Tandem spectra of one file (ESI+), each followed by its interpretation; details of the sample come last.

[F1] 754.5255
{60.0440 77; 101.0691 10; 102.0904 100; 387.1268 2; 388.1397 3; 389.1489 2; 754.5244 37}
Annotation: Small ions: 101.0691 C4H9N2O+, 60.0440 C2H6NO+. Retention 10.7 min.

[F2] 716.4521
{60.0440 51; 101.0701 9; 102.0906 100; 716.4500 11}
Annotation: Small ions: 101.0701 C4H9N2O+, 60.0440 C2H6NO+. Retention 10.7 min.

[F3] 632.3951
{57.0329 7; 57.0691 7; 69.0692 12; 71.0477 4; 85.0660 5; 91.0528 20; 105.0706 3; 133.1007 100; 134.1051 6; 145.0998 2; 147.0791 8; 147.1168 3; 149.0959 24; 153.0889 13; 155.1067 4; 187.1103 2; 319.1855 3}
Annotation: Small ions: 133.1007 C10H13+, 69.0692 C5H9+, 57.0691 C4H9+, 57.0329 C3H5O+. Retention 10.7 min.

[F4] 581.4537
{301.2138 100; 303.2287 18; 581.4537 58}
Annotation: C36H62NaO4+; most likely C36H62O4 as [M+Na]+. No structure assigned. Likely class: Fatty Acyls. Confidence 0.96. Retention 10.8 min.
Chance of each structure for C36H62O4 [M+Na]+: FAHFA 18:2/18:2, CCCCCC=CCC=CCCCCCCCC(=O)OC(C=CCC=CCCCCC)CCCCCCC(=O)O 0.23; CCCCCC=CCC=CCCCCCCCC(=O)OC(C=CC=CCCCCCCCC(=O)O)CCCCC 0.11; not listed 0.66

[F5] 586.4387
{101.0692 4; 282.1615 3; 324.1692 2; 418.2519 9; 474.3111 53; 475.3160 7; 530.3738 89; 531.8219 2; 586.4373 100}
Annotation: C36H61NO3P+; most likely C36H60NO3P as [M+H]+. No structure assigned. Likely class: Benzene and substituted derivatives. A better scan would help confirm this. Confidence 0.77. Retention 10.8 min.
Chance of each structure for C36H60NO3P [M+H]+: CCCCN(CCCC)P(=O)(Oc1ccc(C(C)(C)C)cc1C(C)(C)C)Oc1ccc(C(C)(C)C)cc1C(C)(C)C (in silico) 0.09; CC(C)(C)c1cc(C(C)(C)C)c(OP(N)(=O)Oc2c(C(C)(C)C)cc(C(C)(C)C)cc2C(C)(C)C)c(C(C)(C)C)c1 (in silico) 0.03; not listed 0.88
Annotated peaks: m/z 418.2519 C24H37NO3P+ loss of C12H24; m/z 474.3111 C28H45NO3P+ loss of C8H16; m/z 530.3738 C32H53NO3P+ loss of C4H8; m/z 586.4373 precursor

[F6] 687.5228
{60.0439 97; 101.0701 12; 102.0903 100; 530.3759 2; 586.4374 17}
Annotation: Small ions: 101.0701 C4H9N2O+, 60.0439 C2H6NO+. Retention 10.8 min.

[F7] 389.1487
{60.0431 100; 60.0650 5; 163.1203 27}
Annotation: C21H22N2NaO4+; most likely C21H22N2O4 as [M+Na]+. No structure assigned. Likely class: Isoindoles and derivatives. Another ion of the same compound would help confirm this. Confidence 0.88. Retention 10.9 min.
Annotated peaks: m/z 60.0431 C2H6NO+

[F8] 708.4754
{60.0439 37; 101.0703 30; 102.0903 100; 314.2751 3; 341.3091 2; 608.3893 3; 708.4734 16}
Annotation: Small ions: 101.0703 C4H9N2O+, 60.0439 C2H6NO+. Retention 10.9 min.

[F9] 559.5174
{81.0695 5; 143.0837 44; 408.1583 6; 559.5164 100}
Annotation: Tentatively N-[2-(hexadecanoylamino)ethyl]hexadecanamide, CCCCCCCCCCCCCCCC(=O)NCCNC(=O)CCCCCCCCCCCCCCC or a related isomer (C34H68N2O2, [M+Na]+). Another ion of the same compound would help confirm this. Confidence 0.53. Retention 10.9 min.
Annotated peaks: m/z 81.0695 C6H9+; m/z 559.5164 precursor

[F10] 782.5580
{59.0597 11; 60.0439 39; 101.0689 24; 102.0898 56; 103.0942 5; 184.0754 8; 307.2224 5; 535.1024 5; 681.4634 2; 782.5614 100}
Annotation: Small ions: 60.0439 C2H6NO+, 59.0597 C2H7N2+. Retention 10.9 min.

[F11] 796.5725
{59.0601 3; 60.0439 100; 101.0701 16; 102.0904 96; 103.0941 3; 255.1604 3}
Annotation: Small ions: 101.0701 C4H9N2O+, 60.0439 C2H6NO+. Retention 11.0 min.

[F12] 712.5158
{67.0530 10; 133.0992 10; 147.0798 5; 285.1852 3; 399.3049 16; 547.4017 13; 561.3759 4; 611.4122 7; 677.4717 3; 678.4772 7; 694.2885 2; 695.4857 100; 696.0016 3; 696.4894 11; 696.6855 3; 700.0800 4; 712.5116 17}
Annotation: Neutral losses: NH3 to 695.4857. Candidate ion formulas, none certain: C38H70N3O9+ (79% of fragment height). Retention 11.0 min.

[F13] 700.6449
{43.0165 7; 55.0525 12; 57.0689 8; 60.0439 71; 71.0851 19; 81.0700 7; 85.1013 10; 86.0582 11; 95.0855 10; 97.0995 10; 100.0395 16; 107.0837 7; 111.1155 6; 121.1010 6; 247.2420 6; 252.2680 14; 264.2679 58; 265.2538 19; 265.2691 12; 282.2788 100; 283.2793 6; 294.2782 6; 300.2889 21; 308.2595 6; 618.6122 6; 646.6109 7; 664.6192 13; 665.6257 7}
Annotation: Tentatively the lipid Cer 42:0;O5 (C42H85NO6, [M+H]+). A better scan would help confirm this. Confidence 0.62. Retention 11.1 min.
Annotated peaks: m/z 43.0165 C2H3O+; m/z 55.0525 C4H7+; m/z 57.0689 C4H9+; m/z 60.0439 C2H6NO+; m/z 71.0851 C5H11+; m/z 81.0700 C6H9+; m/z 85.1013 C6H13+; m/z 86.0582 C4H8NO+; m/z 95.0855 C7H11+; m/z 97.0995 C7H13+; m/z 100.0395 C4H6NO2+; m/z 107.0837 C8H11+; m/z 111.1155 C8H15+; m/z 121.1010 C9H13+; m/z 247.2420 C18H31+; m/z 252.2680 C17H34N+; m/z 264.2679 C18H34N+; m/z 265.2538 C18H33O+; m/z 282.2788 C18H36NO+; m/z 294.2782 C19H36NO+; m/z 300.2889 C18H38NO2+; m/z 308.2595 C19H34NO2+; m/z 618.6122 C41H80NO2+ loss of CH6O4; m/z 646.6109 C42H80NO3+ loss of 3 H2O; m/z 664.6192 C42H82NO4+ loss of 2 H2O

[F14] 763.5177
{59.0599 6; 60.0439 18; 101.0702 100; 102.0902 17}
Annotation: Small ions: 101.0702 C4H9N2O+, 60.0439 C2H6NO+, 59.0599 C2H7N2+. Retention 11.1 min.

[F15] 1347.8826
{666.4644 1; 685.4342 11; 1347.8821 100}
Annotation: Composition C84H126NaO8P2+; not identified further. Another ion of the same compound would help confirm this. Retention 11.1 min.

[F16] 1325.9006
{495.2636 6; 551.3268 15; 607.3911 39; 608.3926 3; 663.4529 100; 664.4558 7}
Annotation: Composition C84H127O8P2+; not identified further. Another ion of the same compound would help confirm this. Some main peaks are unassigned, so the spectrum may be mixed. Retention 11.1 min.

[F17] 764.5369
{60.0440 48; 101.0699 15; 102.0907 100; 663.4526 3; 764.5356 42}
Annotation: Small ions: 101.0699 C4H9N2O+, 60.0440 C2H6NO+. Retention 11.1 min.

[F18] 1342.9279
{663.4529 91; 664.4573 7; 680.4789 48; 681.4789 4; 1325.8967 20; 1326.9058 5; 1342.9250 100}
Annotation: Composition C84H130NO8P2+; not identified further. Another ion of the same compound would help confirm this. Some main peaks are unassigned, so the spectrum may be mixed. Retention 11.1 min.

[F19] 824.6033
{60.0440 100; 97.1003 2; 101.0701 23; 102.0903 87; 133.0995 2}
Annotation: Small ions: 101.0701 C4H9N2O+, 60.0440 C2H6NO+. Retention 11.2 min.

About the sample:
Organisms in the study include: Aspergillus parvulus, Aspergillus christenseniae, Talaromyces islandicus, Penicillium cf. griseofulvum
Instrument: 6545 Q-TOF LC/MS
Study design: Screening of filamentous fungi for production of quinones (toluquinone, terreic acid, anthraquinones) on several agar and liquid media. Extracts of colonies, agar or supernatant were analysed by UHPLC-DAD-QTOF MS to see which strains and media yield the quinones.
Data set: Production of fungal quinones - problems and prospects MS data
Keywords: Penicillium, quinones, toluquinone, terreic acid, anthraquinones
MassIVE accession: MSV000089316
